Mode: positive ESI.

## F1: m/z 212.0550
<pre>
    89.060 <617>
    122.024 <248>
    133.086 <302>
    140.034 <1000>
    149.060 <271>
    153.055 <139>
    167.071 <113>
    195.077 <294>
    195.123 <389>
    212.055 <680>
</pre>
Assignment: Tentative composition C9H10NO5+. RT = 109 s

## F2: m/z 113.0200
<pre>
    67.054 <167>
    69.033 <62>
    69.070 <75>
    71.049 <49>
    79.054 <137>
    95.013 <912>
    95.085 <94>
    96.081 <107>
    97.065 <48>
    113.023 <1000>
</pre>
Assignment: Formula: undetermined. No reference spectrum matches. RT = 112 s

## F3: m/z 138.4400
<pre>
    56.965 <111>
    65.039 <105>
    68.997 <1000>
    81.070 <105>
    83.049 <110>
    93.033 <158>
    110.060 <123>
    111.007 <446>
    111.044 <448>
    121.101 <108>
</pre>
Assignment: Formula: undetermined. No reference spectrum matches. RT = 101 s

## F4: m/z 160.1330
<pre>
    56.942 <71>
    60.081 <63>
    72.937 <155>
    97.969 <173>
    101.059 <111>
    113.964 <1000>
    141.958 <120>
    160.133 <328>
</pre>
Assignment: Tentative composition C8H18NO2+. Some main peaks are unassigned, so the spectrum may be mixed. RT = 69 s

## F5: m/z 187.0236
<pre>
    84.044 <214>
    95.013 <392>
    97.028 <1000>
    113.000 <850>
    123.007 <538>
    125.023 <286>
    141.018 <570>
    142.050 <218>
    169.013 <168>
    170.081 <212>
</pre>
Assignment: Ion C7H7O6+, likely [M+H]+ of C7H6O6; structure open. (p = 0.85). RT = 106 s.
Candidates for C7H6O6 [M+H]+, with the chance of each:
  4-carboxy-2-hydroxy-cis,cis-muconate 6-semialdehyde, O=CC=C(C=C(O)C(=O)O)C(=O)O: 0.10
  none of these: 0.90
Assigned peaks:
  169.013 = C7H5O5+ (loss of H2O)
  141.018 = C6H5O4+ (loss of CH2O2)
  125.023 = C6H5O3+ (loss of CH2O3)
  97.028 = C5H5O2+ (loss of C2H2O4)
  95.013 = C5H3O2+ (loss of C2H4O4)

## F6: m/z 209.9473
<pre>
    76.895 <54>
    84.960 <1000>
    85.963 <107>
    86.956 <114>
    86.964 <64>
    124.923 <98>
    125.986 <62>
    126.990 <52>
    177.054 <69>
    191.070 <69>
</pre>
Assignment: Reads as inorganic or metal-containing ion. (p = 0.65). RT = 61 s

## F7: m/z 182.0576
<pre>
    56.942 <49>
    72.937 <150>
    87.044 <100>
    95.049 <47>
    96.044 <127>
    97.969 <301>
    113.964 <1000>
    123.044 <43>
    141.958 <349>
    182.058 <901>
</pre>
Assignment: Tentative composition C7H13KNO2+. Another ion of the same compound would help confirm this. Some main peaks are unassigned, so the spectrum may be mixed. RT = 76 s

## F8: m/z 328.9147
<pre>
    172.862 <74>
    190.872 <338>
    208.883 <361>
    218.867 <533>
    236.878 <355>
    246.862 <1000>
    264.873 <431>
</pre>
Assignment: Reads as inorganic or metal-containing ion. (p = 0.80). RT = 54 s

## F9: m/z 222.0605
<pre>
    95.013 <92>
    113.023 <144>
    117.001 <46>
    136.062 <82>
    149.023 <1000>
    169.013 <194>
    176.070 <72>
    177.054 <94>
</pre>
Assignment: Tentative composition C7H12NO7+. Another ion of the same compound would help confirm this. RT = 98 s

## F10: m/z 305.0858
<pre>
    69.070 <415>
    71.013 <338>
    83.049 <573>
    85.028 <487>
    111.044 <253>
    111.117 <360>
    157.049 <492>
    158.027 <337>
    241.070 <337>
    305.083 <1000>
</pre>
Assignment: Mass differences fit CH2O2 + H2O to 241.070. By mass alone: 157.049 C7H9O4+, 111.044 C6H7O2+, 85.028 C4H5O2+, 83.049 C5H7O+, 71.013 C3H3O2+, 69.070 C5H9+. Formula: undetermined. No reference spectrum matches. RT = 93 s

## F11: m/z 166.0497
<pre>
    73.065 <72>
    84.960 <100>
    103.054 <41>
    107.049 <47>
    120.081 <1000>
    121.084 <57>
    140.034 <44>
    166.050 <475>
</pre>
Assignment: Tentative composition C8H8NO3+. Another ion of the same compound would help confirm this. Some main peaks are unassigned, so the spectrum may be mixed. RT = 103 s

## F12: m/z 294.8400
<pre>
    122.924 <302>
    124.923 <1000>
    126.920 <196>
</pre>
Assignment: Reads as inorganic or metal-containing ion. (p = 0.80). RT = 69 s

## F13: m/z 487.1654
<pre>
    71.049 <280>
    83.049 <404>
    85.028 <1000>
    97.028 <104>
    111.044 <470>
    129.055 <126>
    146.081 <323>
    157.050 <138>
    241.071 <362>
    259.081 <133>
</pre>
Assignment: Ion C18H31O15+, likely [M+H]+ of C18H30O15; structure open. (p = 0.84). RT = 83 s.
Assigned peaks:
  259.081 = C11H15O7+
  241.071 = C11H13O6+
  157.050 = C7H9O4+
  129.055 = C6H9O3+
  111.044 = C6H7O2+
  97.028 = C5H5O2+
  85.028 = C4H5O2+
  83.049 = C5H7O+
  71.049 = C4H7O+

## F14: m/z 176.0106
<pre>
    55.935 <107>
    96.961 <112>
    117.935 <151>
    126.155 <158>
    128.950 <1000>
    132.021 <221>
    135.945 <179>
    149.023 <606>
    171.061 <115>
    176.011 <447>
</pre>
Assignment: Tentative composition C7H7KNO2+. Another ion of the same compound would help confirm this. Some main peaks are unassigned, so the spectrum may be mixed. RT = 75 s

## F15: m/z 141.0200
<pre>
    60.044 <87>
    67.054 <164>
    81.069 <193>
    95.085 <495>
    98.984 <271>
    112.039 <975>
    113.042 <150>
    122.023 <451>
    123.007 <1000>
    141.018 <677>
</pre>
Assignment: Formula: undetermined. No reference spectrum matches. RT = 113 s

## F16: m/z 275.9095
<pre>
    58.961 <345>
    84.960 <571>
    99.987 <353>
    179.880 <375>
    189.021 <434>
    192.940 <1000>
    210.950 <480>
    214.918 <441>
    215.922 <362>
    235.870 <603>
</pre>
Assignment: Reads as inorganic or metal-containing ion. (p = 0.65). RT = 58 s

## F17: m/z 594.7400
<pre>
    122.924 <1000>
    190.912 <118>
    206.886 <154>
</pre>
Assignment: Reads as inorganic or metal-containing ion. (p = 0.80). RT = 69 s

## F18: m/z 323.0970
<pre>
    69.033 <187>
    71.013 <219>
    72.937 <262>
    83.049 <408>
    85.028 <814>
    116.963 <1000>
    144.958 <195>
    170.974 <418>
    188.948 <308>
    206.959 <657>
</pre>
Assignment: Probably not a sample metabolite as such: iron adduct ion, FeC12H27O4S+. (p = 0.68). RT = 92 s

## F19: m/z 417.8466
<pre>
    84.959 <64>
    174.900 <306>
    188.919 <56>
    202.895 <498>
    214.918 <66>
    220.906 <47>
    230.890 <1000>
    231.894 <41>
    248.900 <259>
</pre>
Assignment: Reads as inorganic or metal-containing ion. (p = 0.80). RT = 53 s

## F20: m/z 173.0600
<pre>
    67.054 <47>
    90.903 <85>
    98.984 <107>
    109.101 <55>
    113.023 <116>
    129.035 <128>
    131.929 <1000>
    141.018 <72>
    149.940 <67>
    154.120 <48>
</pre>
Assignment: Formula: undetermined. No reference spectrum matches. RT = 120 s

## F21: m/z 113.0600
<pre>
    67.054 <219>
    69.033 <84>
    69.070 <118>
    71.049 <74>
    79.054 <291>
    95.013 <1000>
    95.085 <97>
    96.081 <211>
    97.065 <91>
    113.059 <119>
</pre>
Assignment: The ion is C6H9O2+. RT = 114 s

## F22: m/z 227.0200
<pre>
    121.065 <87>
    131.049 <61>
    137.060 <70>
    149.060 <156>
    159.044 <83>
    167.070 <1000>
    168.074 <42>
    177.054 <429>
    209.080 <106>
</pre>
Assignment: Formula: undetermined. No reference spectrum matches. RT = 113 s

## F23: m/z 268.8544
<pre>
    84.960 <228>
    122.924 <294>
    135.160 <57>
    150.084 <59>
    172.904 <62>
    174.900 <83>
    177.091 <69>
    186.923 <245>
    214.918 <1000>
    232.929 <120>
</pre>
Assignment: Reads as inorganic or metal-containing ion. (p = 0.80). RT = 60 s

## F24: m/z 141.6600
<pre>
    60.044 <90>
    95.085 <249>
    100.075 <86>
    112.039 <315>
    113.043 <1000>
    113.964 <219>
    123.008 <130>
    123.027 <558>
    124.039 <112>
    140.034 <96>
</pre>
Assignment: Formula: undetermined. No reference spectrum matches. RT = 100 s

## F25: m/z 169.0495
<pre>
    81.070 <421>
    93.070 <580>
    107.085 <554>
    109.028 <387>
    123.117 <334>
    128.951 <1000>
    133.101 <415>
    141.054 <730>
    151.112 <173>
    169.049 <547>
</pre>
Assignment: Ion C8H9O4+, likely [M+H]+ of C8H8O4; structure open. RT = 87 s

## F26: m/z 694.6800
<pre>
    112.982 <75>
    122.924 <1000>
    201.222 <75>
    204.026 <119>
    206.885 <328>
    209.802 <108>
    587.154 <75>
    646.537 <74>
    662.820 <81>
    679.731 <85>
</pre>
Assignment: Reads as inorganic or metal-containing ion. (p = 0.65). RT = 70 s

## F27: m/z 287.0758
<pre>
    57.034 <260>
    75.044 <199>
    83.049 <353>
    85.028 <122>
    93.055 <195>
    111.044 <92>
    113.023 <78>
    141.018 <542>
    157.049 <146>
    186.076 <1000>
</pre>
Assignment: Mass differences fit C6H10O4 to 141.018. By mass alone: 141.018 C6H5O4+, 113.023 C5H5O3+, 111.044 C6H7O2+, 93.055 C3H9O3+, 85.028 C4H5O2+, 83.049 C5H7O+, 75.044 C3H7O2+, 57.034 C3H5O+. Formula: undetermined. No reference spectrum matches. RT = 100 s

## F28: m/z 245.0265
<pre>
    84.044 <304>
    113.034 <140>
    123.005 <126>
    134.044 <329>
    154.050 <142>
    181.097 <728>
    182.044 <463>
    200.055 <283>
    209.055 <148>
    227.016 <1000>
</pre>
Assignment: Tentative composition C7H10NaO8+. Another ion of the same compound would help confirm this. Some main peaks are unassigned, so the spectrum may be mixed. RT = 103 s

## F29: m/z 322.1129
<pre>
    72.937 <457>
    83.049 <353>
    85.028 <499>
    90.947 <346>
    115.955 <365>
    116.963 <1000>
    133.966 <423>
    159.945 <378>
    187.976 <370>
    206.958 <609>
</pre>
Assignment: The ion is C12H20NO9+. A better scan would help confirm this. Some main peaks are unassigned, so the spectrum may be mixed. RT = 93 s

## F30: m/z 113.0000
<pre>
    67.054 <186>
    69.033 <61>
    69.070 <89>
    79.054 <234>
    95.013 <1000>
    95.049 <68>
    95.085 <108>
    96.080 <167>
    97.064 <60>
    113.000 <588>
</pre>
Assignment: Formula: undetermined. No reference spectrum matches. RT = 114 s

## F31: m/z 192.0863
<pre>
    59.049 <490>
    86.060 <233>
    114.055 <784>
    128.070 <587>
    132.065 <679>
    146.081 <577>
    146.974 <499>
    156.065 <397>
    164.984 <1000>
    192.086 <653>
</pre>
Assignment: Ion C7H14NO5+, likely [M+H]+ of C7H13NO5; structure open. Likely class: Carboxylic acids and derivatives. (p = 0.98). RT = 82 s.
Assigned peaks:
  192.086 = precursor
  156.065 = C7H10NO3+ (loss of 2 H2O)
  146.081 = C6H12NO3+ (loss of CH2O2)
  132.065 = C5H10NO3+ (loss of C2H4O2)
  128.070 = C6H10NO2+ (loss of CH2O2 + H2O)
  114.055 = C5H8NO2+ (loss of C2H6O3)
  86.060 = C4H8NO+
  59.049 = C3H7O+

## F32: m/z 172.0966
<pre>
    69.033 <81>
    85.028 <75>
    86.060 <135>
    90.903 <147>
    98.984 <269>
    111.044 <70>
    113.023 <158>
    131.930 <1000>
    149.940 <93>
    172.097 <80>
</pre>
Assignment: Ion C8H14NO3+, likely [M+H]+ of C8H13NO3; structure open. Some main peaks are unassigned, so the spectrum may be mixed. RT = 114 s

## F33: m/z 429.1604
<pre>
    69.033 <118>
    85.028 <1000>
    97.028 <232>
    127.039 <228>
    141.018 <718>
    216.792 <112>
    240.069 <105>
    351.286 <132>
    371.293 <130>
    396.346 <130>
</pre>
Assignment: Tentative composition C16H29O13+. (p = 0.90). RT = 99 s.
Assigned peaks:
  141.018 = C6H5O4+
  127.039 = C6H7O3+
  97.028 = C5H5O2+
  85.028 = C4H5O2+
  69.033 = C4H5O+

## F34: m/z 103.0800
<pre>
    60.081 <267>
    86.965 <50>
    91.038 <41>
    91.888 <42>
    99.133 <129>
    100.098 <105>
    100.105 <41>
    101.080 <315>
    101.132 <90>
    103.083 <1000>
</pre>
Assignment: Formula: undetermined. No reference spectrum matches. RT = 71 s

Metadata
Listed for the study as a whole: Bacteria, Fungi
MS platform: Q Exactive Plus
Study design: Thirty wood species were naturally inoculated, wetted and held at high humidity to study how wood extractive chemistry relates to microbial growth. Wood shavings and surface swab extracts were profiled by reverse phase LC-MS/MS.
Extract: 50% methanol soak
Method: reverse phase LC-MS/MS, Q Exactive Plus
Material: wood shavings extract
Title: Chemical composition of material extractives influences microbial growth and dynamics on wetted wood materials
